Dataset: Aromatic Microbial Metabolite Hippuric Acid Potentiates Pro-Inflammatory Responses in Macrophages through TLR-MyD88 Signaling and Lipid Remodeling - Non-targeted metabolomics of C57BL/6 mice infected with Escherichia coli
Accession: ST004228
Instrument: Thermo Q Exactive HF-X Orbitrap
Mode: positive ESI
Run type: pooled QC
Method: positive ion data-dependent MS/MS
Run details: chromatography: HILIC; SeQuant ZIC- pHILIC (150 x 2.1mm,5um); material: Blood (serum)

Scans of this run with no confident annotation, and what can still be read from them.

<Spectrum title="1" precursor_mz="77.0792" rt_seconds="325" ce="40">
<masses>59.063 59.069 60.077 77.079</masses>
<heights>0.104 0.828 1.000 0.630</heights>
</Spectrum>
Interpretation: Mass differences fit H2O to 59.069. The ion is C3H10NO+. What was isolated is the M+1 isotope of that ion.

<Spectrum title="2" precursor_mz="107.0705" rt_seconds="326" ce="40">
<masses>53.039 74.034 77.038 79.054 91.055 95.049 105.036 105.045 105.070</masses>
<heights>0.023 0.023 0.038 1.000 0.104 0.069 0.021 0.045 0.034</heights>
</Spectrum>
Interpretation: Ion formula probably C4H11O3+. This spectrum alone may not be enough to confirm it. Some main peaks are unassigned, so the spectrum may be mixed. The spectrum may be mixed.

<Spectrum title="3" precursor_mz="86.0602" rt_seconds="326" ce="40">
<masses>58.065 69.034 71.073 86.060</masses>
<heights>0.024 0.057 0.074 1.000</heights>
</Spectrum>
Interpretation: Mass differences fit NH3 to 69.034, CO to 58.065. Ion C4H8NO+, likely [M+H]+ of C4H7NO; structure open. Confidence 0.97. The spectrum may be mixed.
Possible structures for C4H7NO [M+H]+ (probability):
2-Pyrrolidinone, OC1=NCCC1 0.15
something else 0.85

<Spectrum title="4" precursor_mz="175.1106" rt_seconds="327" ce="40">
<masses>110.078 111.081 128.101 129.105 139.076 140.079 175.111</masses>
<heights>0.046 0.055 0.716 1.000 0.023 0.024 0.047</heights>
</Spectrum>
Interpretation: Mass differences fit CH2O2 to 129.105. Low-mass fragments fit 111.081 C7H11O+.

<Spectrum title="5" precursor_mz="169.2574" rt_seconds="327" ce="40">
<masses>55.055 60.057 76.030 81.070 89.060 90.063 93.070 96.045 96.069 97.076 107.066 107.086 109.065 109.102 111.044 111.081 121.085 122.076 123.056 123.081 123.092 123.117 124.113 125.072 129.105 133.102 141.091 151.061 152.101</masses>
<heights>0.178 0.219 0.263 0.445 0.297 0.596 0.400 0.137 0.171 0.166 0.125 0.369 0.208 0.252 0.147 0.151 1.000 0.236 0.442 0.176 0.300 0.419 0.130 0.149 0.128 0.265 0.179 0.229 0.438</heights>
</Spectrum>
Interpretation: No confident match or formula.

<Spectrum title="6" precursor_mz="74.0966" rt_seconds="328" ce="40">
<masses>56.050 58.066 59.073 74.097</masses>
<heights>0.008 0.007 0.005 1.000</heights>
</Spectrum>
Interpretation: Ion C4H12N+, likely [M+H]+ of C4H11N; structure open. Class: Organonitrogen compounds. Confidence 0.73.
Possible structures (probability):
N-Butylamine, CCCCN as [M+H]+ 0.18
N,N-Dimethylethylamine, CCN(C)C as [M+H]+ 0.13
Tetramethylammonium, C[N+](C)(C)C as [M]+ 0.10
Isobutylamine, CC(C)CN as [M+H]+ 0.10
something else 0.49

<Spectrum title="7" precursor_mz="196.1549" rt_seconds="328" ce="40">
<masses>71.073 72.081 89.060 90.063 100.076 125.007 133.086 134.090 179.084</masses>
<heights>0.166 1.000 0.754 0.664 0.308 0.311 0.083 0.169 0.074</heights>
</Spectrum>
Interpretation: Ion formula probably C8H22NO4+. This spectrum alone may not be enough to confirm it. Confidence 0.71.

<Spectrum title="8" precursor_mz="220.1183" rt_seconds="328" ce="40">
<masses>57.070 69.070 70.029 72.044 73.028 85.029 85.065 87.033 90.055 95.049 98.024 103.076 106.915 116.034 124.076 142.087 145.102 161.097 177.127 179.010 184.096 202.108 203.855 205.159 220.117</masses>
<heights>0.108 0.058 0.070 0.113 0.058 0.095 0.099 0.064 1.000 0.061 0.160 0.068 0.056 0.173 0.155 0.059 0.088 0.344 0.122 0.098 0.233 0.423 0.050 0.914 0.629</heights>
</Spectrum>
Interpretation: Mass differences fit H2O to 202.108, 2 H2O to 184.096. Fragments: 202.108 C9H16NO4+, 184.096 C9H14NO3+, 124.076 C7H10NO+, 116.034 C4H6NO3+, 98.024 C4H4NO2+, 90.055 C3H8NO2+. [M+H]+ of C9H17NO5, probably pantothenic acid, CC(C)(CO)C(O)C(=O)NCCC(=O)O. Confidence 0.72.
Possible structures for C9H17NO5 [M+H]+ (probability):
pantothenic acid, CC(C)(CO)C(O)C(=O)NCCC(=O)O 0.72
CC(C)(CO)C(O)C(=O)OCCC(N)=O 0.05
something else 0.23
